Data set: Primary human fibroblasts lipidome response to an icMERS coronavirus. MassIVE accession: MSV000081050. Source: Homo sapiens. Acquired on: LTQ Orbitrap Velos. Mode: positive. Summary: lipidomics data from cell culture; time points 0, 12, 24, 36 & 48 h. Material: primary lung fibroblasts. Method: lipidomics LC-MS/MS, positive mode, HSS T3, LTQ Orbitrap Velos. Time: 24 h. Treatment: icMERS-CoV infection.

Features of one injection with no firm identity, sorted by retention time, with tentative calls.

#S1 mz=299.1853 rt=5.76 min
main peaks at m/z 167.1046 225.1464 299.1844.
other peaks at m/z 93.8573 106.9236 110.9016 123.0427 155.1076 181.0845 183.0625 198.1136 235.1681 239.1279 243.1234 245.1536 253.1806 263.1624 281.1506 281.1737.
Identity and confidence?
Losses from the precursor: H2O to 281.1737, CH2O2 to 253.1806, 3 H2O to 245.1536, C4H8 to 243.1234.

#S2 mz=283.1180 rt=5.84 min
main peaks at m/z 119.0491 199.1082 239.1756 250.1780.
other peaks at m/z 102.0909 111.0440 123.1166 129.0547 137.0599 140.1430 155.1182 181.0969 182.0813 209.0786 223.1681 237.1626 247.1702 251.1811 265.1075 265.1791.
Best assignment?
C14H19O6+; most likely C14H18O6 as [M+H]+. No structure assigned.
Peaks: 119.0491 C8H7O+

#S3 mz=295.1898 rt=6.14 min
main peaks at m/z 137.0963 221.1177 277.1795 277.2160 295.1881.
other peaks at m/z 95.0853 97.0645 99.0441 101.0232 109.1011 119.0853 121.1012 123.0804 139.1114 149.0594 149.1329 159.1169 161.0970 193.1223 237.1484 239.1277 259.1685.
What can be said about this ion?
Losses from the precursor: H2O to 277.1795, 2 H2O to 259.1685, C4H8 to 239.1277, C6H10O4 to 149.1329. Low-mass fragments fit 159.1169 C12H15+, 149.1329 C11H17+, 137.0963 C9H13O+, 121.1012 C9H13+, 119.0853 C9H11+, 109.1011 C8H13+, 101.0232 C4H5O3+, 99.0441 C5H7O2+, 95.0853 C7H11+.
